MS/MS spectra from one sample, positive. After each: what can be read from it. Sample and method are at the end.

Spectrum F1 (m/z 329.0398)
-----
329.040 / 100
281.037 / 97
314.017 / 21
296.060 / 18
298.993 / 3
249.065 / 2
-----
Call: Best ion formula, uncertain: C16H13N2O2S2+. (p = 0.53). RT 6.2 min.
Assigned peaks: 329.040 C16H13N2O2S2+ (precursor) | 281.037 C15H9N2O2S+ (CH4S lost)

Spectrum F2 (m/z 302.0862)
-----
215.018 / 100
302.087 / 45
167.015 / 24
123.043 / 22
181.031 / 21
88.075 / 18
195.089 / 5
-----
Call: Ion C13H20NO3S2+, likely [M+H]+ of C13H19NO3S2; structure open. (p = 0.71). RT 3.2 min.
Assigned peaks: 302.087 C13H20NO3S2+ (precursor) | 215.018 C9H11O2S2+ (C4H9NO lost) | 181.031 C9H9O2S+ | 167.015 C8H7O2S+ | 123.043 C7H7O2+ | 88.075 C4H10NO+

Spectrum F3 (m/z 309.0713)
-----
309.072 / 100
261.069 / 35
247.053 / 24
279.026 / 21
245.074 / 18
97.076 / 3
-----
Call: Precursor loses CH4S to 261.069. By mass alone: 97.076 C5H9N2+. Candidate ion formulas, none certain: C13H13N2O7+, score 0.46; C14H17N2O2S2+, score 0.29. RT 6.3 min.

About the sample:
Sample origin: Burkholderia cenocepacia
Instrument: impact II
Treatment: untreated control
Time: 24 h
Extract: ethyl acetate
Strain: C5424
Medium: LB
Project: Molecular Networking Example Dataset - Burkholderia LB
